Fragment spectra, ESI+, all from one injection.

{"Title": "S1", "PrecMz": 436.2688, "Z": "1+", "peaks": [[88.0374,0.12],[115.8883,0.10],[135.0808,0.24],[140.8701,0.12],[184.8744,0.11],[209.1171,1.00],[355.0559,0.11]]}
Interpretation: Likely CC(C)OCC(O)COc1ccc(C(C)(C)c2ccc(OCC(O)CO)cc2)cc1 (C24H34O6, [M+NH4]+). Class: Benzene and substituted derivatives. A better scan would help confirm this. Retention 147 s.
Fragment ions: 135.0808: C9H11O+; 209.1171: C12H17O3+
Possible structures for C24H34O6 [M+NH4]+ (probability): 73% CC(C)OCC(O)COc1ccc(C(C)(C)c2ccc(OCC(O)CO)cc2)cc1; 27% something else

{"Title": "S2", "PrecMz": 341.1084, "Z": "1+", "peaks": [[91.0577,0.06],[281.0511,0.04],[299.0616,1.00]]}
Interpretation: Reads as siloxane background ion. Retention 148 s.

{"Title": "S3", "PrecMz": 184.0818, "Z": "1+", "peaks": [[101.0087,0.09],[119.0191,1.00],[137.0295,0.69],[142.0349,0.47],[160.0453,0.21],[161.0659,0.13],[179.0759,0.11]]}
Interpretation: Likely magnesium adduct ion: MgC7H14NO3+. Retention 148 s.

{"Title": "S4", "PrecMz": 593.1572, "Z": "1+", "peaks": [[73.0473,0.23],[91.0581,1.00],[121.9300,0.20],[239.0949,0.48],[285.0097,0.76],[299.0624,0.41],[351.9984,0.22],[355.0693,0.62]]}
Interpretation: Reads as siloxane background ion. Retention 148 s.

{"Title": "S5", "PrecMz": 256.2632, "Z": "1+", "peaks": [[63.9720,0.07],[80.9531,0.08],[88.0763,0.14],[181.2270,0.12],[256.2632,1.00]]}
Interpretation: Composition C16H34NO+; not identified further. Retention 148 s.

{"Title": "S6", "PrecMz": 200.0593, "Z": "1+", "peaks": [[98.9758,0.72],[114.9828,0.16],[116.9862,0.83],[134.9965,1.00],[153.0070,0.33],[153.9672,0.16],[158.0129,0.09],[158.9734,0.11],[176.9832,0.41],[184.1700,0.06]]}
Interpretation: Likely calcium adduct ion: CaC8H13N2Na+. Retention 149 s.

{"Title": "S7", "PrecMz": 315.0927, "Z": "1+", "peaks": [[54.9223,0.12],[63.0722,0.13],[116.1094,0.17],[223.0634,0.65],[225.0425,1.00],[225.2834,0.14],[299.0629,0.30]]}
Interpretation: Reads as siloxane background ion. Retention 149 s.

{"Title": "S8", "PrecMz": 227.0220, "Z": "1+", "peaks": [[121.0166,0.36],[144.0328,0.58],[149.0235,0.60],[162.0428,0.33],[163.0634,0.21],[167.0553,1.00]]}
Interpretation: Reads as siloxane background ion. Retention 150 s.

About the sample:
Species: Homo sapiens
Acquired on: Thermo Scientific Q Exactive Orbitrap
Clinical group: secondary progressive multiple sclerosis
Method: lipidomics positive mode
Time: 12 months after transplantation
Treatment: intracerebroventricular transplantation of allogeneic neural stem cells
Material: cerebrospinal fluid
Sample metadata: time group: FU12
Study: Intracerebroventricular Transplantation of Foetal Allogeneic Neural Stem Cells in Patients with Secondary Progressive Multiple Sclerosis (hNSC-SPMS): a phase I dose-escalation clinical trial - Metabolomics Analysis of Human CSF
